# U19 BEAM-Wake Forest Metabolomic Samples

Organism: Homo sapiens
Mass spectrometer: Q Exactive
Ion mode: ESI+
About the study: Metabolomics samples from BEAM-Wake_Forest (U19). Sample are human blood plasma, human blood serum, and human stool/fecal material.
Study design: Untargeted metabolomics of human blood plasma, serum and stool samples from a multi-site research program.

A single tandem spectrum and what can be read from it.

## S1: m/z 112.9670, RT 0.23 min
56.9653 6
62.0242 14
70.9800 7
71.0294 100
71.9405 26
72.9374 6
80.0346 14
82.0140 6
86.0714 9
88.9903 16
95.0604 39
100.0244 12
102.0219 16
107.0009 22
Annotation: No confident match or formula.
